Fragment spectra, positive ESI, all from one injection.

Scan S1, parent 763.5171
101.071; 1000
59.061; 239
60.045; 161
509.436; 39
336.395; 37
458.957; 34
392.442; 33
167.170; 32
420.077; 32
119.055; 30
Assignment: Low-mass fragments fit 101.071 C4H9N2O+, 60.045 C2H6NO+, 59.061 C2H7N2+. It comes off at 451 s.

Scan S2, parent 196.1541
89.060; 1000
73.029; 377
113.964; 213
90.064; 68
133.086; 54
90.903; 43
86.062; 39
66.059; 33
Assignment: Tentatively 2-[2-(2-Ethoxyethoxy)ethoxy]ethanol, CCOCCOCCOCCO (C8H18O4, [M+NH4]+). Likely class: Organooxygen compounds. It comes off at 170 s.
Peak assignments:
73.029: C3H5O2+
89.060: C4H9O2+
133.086: C6H13O3+ loss of C2H9NO
Candidates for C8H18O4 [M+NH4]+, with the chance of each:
2-[2-(2-Ethoxyethoxy)ethoxy]ethanol, CCOCCOCCOCCO (67%)
something else (33%)

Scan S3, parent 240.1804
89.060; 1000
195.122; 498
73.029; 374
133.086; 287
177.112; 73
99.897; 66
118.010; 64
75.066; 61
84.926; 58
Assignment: Tentatively 3,6,9,12-Tetraoxatetradecan-1-ol, CCOCCOCCOCCOCCO (C10H22O5, [M+NH4]+). Likely class: Organooxygen compounds. It comes off at 217 s.
Peak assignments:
73.029: C3H5O2+
89.060: C4H9O2+
177.112: C8H17O4+ loss of C2H9NO
195.122: C8H19O5+ loss of C2H7N
Candidates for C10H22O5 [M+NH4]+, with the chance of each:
3,6,9,12-Tetraoxatetradecan-1-ol, CCOCCOCCOCCOCCO (53%)
something else (47%)

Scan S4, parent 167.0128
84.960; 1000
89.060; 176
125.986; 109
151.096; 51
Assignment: Reads as inorganic or metal-containing ion. It comes off at 224 s.

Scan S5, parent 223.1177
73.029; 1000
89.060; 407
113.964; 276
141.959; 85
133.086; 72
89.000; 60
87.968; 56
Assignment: [M+H]+ of C9H18O6; a weak lead is 2-[2-[2-(2-hydroxyethoxy)ethoxy]ethoxy]ethyl formate, O=COCCOCCOCCOCCO or something close to it. Likely class: Carboxylic acids and derivatives. It comes off at 164 s.
Peak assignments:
73.029: C3H5O2+
89.060: C4H9O2+
133.086: C6H13O3+ loss of C3H6O3
Candidates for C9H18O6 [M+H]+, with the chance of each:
2-[2-[2-(2-hydroxyethoxy)ethoxy]ethoxy]ethyl formate, O=COCCOCCOCCOCCO (43%)
something else (57%)

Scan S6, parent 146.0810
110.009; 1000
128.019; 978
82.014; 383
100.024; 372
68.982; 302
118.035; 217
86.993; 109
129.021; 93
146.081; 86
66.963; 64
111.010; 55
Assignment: Tentative composition C6H12NO3+. Much of the strong signal is not assigned to this ion. It comes off at 13 s.

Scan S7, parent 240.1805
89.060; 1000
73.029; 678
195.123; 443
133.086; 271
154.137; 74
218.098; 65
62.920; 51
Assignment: Tentatively 3,6,9,12-Tetraoxatetradecan-1-ol, CCOCCOCCOCCOCCO (C10H22O5, [M+NH4]+). Likely class: Organooxygen compounds. It comes off at 176 s.
Peak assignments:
73.029: C3H5O2+
89.060: C4H9O2+
195.123: C8H19O5+ loss of C2H7N
Candidates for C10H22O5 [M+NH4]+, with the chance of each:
3,6,9,12-Tetraoxatetradecan-1-ol, CCOCCOCCOCCOCCO (53%)
something else (47%)

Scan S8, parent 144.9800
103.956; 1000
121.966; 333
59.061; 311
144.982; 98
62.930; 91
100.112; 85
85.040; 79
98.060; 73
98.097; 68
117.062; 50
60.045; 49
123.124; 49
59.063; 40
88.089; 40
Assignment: Reads as inorganic or metal-containing ion. It comes off at 339 s.

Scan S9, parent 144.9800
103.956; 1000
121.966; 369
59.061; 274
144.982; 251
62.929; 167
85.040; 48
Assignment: Reads as inorganic or metal-containing ion. It comes off at 442 s.

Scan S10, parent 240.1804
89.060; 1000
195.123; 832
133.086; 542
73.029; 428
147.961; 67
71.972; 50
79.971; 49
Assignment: Tentatively 3,6,9,12-Tetraoxatetradecan-1-ol, CCOCCOCCOCCOCCO (C10H22O5, [M+NH4]+). Likely class: Organooxygen compounds. It comes off at 135 s.
Peak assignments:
73.029: C3H5O2+
89.060: C4H9O2+
195.123: C8H19O5+ loss of C2H7N
Candidates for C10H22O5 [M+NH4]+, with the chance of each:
3,6,9,12-Tetraoxatetradecan-1-ol, CCOCCOCCOCCOCCO (53%)
something else (47%)

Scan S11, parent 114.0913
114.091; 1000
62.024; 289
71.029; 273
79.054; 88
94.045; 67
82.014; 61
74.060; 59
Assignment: Ion C6H12NO+, likely [M+H]+ of C6H11NO; structure open. It comes off at 180 s.

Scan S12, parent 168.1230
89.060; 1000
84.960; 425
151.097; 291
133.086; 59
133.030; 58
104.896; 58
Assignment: [M+NH4]+ of C6H14O4; a weak lead is Triethylene glycol, OCCOCCOCCO or something close to it. Likely class: Organooxygen compounds. It comes off at 56 s.
Peak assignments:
89.060: C4H9O2+ loss of C2H9NO2
133.086: C6H13O3+ loss of H2O + NH3
151.097: C6H15O4+ loss of NH3
Candidates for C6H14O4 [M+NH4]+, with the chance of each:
Triethylene glycol, OCCOCCOCCO (48%)
something else (52%)

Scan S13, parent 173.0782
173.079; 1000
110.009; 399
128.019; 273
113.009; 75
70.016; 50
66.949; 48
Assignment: Composition C6H14NaO4+; not identified further. Another ion of the same compound would help confirm this. It comes off at 14 s.

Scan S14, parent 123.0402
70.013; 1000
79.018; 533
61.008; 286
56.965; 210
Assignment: Likely magnesium adduct ion: MgC4H7N2O+. It comes off at 142 s.

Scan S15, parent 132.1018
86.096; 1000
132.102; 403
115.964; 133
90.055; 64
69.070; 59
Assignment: [M+H]+ of C6H13NO2; a weak lead is Leucine, CC(C)CC(N)C(=O)O or something close to it. Likely class: Carboxylic acids and derivatives. It comes off at 331 s.
Peak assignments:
69.070: C5H9+ loss of CH5NO2
86.096: C5H12N+ loss of CH2O2
90.055: C3H8NO2+ loss of C3H6
132.102: precursor
Candidates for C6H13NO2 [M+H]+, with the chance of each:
Leucine, CC(C)CC(N)C(=O)O (55%)
Isoleucine, CCC(C)C(N)C(=O)O (10%)
something else (35%)

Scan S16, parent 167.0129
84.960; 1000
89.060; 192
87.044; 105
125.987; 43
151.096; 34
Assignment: Reads as inorganic or metal-containing ion. This scan alone may not settle the call. It comes off at 80 s.

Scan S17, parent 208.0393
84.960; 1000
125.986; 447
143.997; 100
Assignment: Reads as inorganic or metal-containing ion. It comes off at 130 s.

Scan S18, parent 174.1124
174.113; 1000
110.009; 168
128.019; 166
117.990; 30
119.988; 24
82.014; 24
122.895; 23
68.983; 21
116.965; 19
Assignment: Composition C8H16NO3+; not identified further. This scan alone may not settle the call. It comes off at 16 s.

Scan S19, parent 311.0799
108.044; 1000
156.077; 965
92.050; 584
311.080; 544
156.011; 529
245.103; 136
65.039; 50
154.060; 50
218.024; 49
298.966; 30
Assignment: Likely Sulfadimethoxine, COc1cc(NS(=O)(=O)c2ccc(N)cc2)nc(OC)n1 (C12H14N4O4S, [M+H]+). Likely class: Benzene and substituted derivatives. It comes off at 156 s.
Peak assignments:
65.039: C5H5+
92.050: C6H6N+
108.044: C6H6NO+
154.060: C6H8N3O2+
156.011: C6H6NO2S+
156.077: C6H10N3O2+
218.024: C6H8N3O4S+ loss of C6H7N
245.103: C12H13N4O2+ loss of H2O2S
311.080: precursor
Candidates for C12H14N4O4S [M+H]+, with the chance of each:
Sulfadimethoxine, COc1cc(NS(=O)(=O)c2ccc(N)cc2)nc(OC)n1 (78%)
sulphamoprine, COc1cc(OC)nc(NS(=O)(=O)c2ccc(N)cc2)n1 (9%)
Sulfadoxine, COc1ncnc(NS(=O)(=O)c2ccc(N)cc2)c1OC (5%)
something else (8%)

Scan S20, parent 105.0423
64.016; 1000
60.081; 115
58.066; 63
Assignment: Tentative composition C4H6N2Na+. It comes off at 351 s.
Peak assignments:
64.016: C2H3NNa+ loss of C2H3N

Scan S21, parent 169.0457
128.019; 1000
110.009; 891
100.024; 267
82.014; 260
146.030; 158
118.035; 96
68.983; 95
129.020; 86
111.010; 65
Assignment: Likely magnesium adduct ion: MgC5H9N2O3+. This scan alone may not settle the call. It comes off at 15 s.

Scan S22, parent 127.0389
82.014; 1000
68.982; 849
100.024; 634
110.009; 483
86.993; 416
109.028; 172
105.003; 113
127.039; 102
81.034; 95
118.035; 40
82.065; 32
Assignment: Tentative composition C6H7O3+. Much of the strong signal is not assigned to this ion. It comes off at 13 s.

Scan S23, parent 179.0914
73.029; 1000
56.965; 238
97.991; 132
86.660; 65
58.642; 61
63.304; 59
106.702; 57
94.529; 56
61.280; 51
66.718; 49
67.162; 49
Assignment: Tentative composition C7H15O5+. It comes off at 162 s.
Peak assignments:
73.029: C3H5O2+
Candidates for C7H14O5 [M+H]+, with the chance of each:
2-[2-(2-hydroxyethoxy)ethoxy]ethyl formate, O=COCCOCCOCCO (40%)
something else (60%)

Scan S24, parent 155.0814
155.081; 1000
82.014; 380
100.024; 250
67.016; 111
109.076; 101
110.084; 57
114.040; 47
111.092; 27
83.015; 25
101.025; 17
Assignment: Composition C7H11N2O2+; not identified further. This scan alone may not settle the call. It comes off at 16 s.

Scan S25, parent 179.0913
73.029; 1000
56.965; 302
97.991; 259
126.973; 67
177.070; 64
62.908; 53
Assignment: Tentative composition C7H15O5+. It comes off at 193 s.
Peak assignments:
73.029: C3H5O2+
Candidates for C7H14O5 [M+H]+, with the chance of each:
2-[2-(2-hydroxyethoxy)ethoxy]ethyl formate, O=COCCOCCOCCO (40%)
something else (60%)

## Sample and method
Source given for the study: environmental samples
Mass spectrometer: Q Exactive
Preparation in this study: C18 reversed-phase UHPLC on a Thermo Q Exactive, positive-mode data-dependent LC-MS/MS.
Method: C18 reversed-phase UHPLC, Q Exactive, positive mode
Dataset: EMP 500 Metabolomics
